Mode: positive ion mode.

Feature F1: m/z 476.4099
- 81.070		88 = C6H9+
- 93.070		36
- 95.086		98 = C7H11+
- 107.086		40
- 109.102		37
- 121.102		30
- 133.101		33
- 135.117		26
- 161.133		45 = C12H17+
- 178.160		31
- 196.170		991 = C12H22NO+
- 198.186		52 = C12H24NO+
- 199.133		75 = C11H19O3+
- 214.180		1000 = C12H24NO2+
- 440.389		79 = C30H50NO+ loss of 2 H2O
- 441.375		34
- 458.400		192 = C30H52NO2+ loss of H2O
- 476.415		210 = C30H54NO3+ (precursor)
-> Probably Cer 30:4;O2, C30H53NO3, as [M+H]+. Retention time: 11.6 min.

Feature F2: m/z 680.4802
- 154.123		95 = C9H16NO+
- 172.133		81
- 182.154		137 = C11H20NO+
- 200.165		210
- 327.078		128 = C18H16O4P+
- 336.254		24
- 354.264		32
- 383.141		320 = C22H24O4P+
- 439.204		565 = C26H32O4P+
- 495.266		1000 = C30H40O4P+
- 551.329		455 = C34H48O4P+
- 607.391		398 = C38H56O4P+ loss of C4H11N
- 663.455		234 = C42H64O4P+ loss of NH3
-> Likely Tris(2,4-di-tert-butylphenyl)phosphate, CC(C)(C)c1ccc(OP(=O)(Oc2ccc(C(C)(C)C)cc2C(C)(C)C)Oc2ccc(C(C)(C)C)cc2C(C)(C)C)c(C(C)(C)C)c1 (C42H63O4P, [M+NH4]+). Class: Organic phosphoric acids and derivatives. Retention time: 11.5 min.
Structure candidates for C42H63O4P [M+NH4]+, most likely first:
  Tris(2,4-di-tert-butylphenyl)phosphate, CC(C)(C)c1ccc(OP(=O)(Oc2ccc(C(C)(C)C)cc2C(C)(C)C)Oc2ccc(C(C)(C)C)cc2C(C)(C)C)c(C(C)(C)C)c1 (0.82)
  other (0.18)

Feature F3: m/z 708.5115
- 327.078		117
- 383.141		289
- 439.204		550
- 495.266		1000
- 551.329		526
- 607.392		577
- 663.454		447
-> Likely siloxane background ion. This scan alone may not settle the call. Retention time: 11.6 min.

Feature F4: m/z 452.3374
- 89.060		750
- 93.070		253 = C7H9+
- 95.086		228 = C7H11+
- 107.086		298 = C8H11+
- 109.101		359 = C8H13+
- 111.081		180 = C7H11O+
- 121.101		215 = C9H13+
- 125.096		798 = C8H13O+
- 133.086		651
- 135.081		231 = C9H11O+
- 153.091		898 = C9H13O2+
- 170.118		672 = C9H16NO2+
- 171.102		455 = C9H15O3+
- 188.128		1000 = C9H18NO3+
- 213.148		203 = C12H21O3+
- 229.144		461 = C12H21O4+
- 239.149		735
- 282.279		212 = C18H36NO+
-> Tentative composition C26H46NO5+. This spectrum alone may not be enough to confirm it. Retention time: 11.6 min.

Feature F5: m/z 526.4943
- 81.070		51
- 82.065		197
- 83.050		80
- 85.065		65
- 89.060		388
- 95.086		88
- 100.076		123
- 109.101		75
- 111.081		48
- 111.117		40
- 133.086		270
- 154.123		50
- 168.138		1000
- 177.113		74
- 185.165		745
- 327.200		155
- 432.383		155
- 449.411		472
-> By mass alone: 168.138 C10H18NO+, 133.086 C6H13O3+, 109.101 C8H13+, 100.076 C5H10NO+, 95.086 C7H11+, 89.060 C4H9O2+, 85.065 C5H9O+, 83.050 C5H7O+, 82.065 C5H8N+, 81.070 C6H9+. Retention time: 11.5 min.

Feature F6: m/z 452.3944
- 83.086		32
- 85.101		117 = C6H13+
- 87.044		22
- 89.060		1000
- 97.101		43 = C7H13+
- 107.086		31
- 111.117		25
- 133.086		632
- 151.097		48 = C6H15O4+
- 177.112		116
- 195.123		46 = C8H19O5+
- 239.149		374 = C10H23O6+
- 285.280		43
- 435.368		259 = C24H51O6+ loss of NH3
-> Tentatively CCCCCCCCCCCCCCOCCOCCOCCOCCOCCO or a related isomer (C24H50O6, [M+NH4]+). Class: Organooxygen compounds. Retention time: 11.4 min.
Structure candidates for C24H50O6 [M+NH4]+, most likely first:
  CCCCCCCCCCCCCCOCCOCCOCCOCCOCCO (0.22)
  other (0.78)

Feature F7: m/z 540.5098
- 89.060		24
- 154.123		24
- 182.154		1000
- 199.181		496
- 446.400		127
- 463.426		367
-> Formula candidates: C32H66N3O3+, score 0.52. Top candidate: [M+H]+ of C32H65N3O3. Assuming C32H66N3O3+: fragments: 463.426 C29H55N2O2+, 199.181 C11H23N2O+, 182.154 C11H20NO+. Retention time: 11.6 min.

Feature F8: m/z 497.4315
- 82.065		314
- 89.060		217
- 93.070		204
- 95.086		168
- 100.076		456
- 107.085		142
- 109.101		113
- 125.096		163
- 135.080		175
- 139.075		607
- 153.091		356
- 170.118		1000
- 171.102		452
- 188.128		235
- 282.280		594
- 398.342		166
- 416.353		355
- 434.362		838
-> Formula candidates: C29H57N2O4+, score 0.85. Assuming C29H57N2O4+: fragments: 434.362 C27H48NO3+, 416.353 C27H46NO2+, 398.342 C27H44NO+, 282.280 C18H36NO+, 188.128 C9H18NO3+, 171.102 C9H15O3+, 170.118 C9H16NO2+, 153.091 C9H13O2+, 139.075 C8H11O2+, 135.080 C9H11O+, 125.096 C8H13O+, 109.101 C8H13+, 107.085 C8H11+, 100.076 C5H10NO+, 95.086 C7H11+, 93.070 C7H9+, 82.065 C5H8N+. Retention time: 11.6 min.

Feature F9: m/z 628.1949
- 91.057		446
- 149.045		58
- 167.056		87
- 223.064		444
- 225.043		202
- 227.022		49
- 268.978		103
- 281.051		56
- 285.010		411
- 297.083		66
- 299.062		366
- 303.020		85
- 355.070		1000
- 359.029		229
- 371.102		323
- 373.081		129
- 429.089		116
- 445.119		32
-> Likely siloxane background ion. Retention time: 11.6 min.

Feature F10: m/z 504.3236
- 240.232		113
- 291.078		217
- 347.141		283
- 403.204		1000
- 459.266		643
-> Losses from the precursor: C2H7N to 459.266. Formula candidates: C29H47NO4P+, score 0.42. Retention time: 11.4 min.

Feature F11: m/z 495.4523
- 81.070		65 = C6H9+
- 93.070		88 = C7H9+
- 107.086		1000 = C8H11+
- 109.101		58 = C8H13+
- 123.117		791 = C9H15+
- 133.101		516 = C10H13+
- 150.128		227 = C10H16N+
- 151.112		333 = C10H15O+
- 154.086		31
- 156.139		39
- 168.139		131 = C10H18NO+
- 169.123		171 = C10H17O2+
- 229.180		36
- 230.183		35
- 247.242		34
- 282.279		143 = C18H36NO+
- 414.373		151 = C28H48NO+ loss of C2H11NO2
- 432.384		96 = C28H50NO2+ loss of C2H9NO
-> Tentative composition C30H59N2O3+. Another ion of the same compound would help confirm this. Retention time: 11.5 min.

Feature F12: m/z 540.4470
- 83.086		41 = C6H11+
- 85.101		128 = C6H13+
- 87.044		36
- 89.060		1000
- 95.086		26
- 97.101		34
- 111.117		33
- 117.091		34
- 133.086		577
- 177.112		136
- 182.154		25
- 196.170		99 = C12H22NO+
- 200.165		40
- 213.196		27
- 285.278		35
- 327.202		112 = C14H31O8+
- 329.305		27
- 523.421		80 = C28H59O8+ loss of NH3
-> Tentatively CCCCCCCCCCCCCCOCCOCCOCCOCCOCCOCCOCCO or a related isomer (C28H58O8, [M+NH4]+). Class: Organooxygen compounds. Retention time: 11.4 min.
Structure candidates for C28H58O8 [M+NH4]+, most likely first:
  CCCCCCCCCCCCCCOCCOCCOCCOCCOCCOCCOCCO (0.37)
  other (0.63)

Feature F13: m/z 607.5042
- 81.070		91 = C6H9+
- 87.044		206 = C4H7O2+
- 95.086		145 = C7H11+
- 97.065		98 = C6H9O+
- 99.080		146 = C6H11O+
- 101.096		138 = C6H13O+
- 115.076		402 = C6H11O2+
- 117.091		1000 = C6H13O2+
- 140.107		675 = C8H14NO+
- 154.122		231 = C9H16NO+
- 158.118		867 = C8H16NO2+
- 172.134		463 = C9H18NO2+
- 175.133		429 = C9H19O3+
- 233.175		165 = C12H25O4+
- 241.160		97 = C17H21O+
- 259.171		162
- 276.196		196 = C17H26NO2+
- 422.364		102 = C26H48NO3+
-> Tentative composition C36H67N2O5+. This scan alone may not settle the call. Retention time: 11.5 min.

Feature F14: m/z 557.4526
- 81.070		122 = C6H9+
- 82.065		1000 = C5H8N+
- 83.049		298 = C5H7O+
- 83.086		70 = C6H11+
- 84.044		141 = C4H6NO+
- 97.102		87 = C7H13+
- 98.060		299 = C5H8NO+
- 99.044		253 = C5H7O2+
- 100.076		519 = C5H10NO+
- 109.102		64 = C8H13+
- 115.076		62 = C6H11O2+
- 116.071		320 = C5H10NO2+
- 135.117		86 = C10H15+
- 154.123		94 = C9H16NO+
- 247.242		67 = C18H31+
- 265.254		107
- 298.275		214 = C18H36NO2+
- 364.321		289 = C23H42NO2+
-> Tentative composition C31H61N2O6+. Retention time: 11.6 min.

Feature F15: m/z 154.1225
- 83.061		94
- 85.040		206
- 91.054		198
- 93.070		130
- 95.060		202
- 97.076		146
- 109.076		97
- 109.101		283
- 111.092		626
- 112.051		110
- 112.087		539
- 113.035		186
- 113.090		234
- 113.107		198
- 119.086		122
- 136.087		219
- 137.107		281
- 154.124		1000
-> Ion formula C9H16NO+; adduct and structure open. Retention time: 11.5 min.

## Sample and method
Source given for the study: environmental samples
Mass spectrometer: Q Exactive
Study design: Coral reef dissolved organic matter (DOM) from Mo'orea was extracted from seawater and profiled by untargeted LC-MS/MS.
Setting: coral reef, Mo'orea
Method: Q Exactive LC-MS/MS, PPL extract
Material: seawater DOM (PPL extract)
Study: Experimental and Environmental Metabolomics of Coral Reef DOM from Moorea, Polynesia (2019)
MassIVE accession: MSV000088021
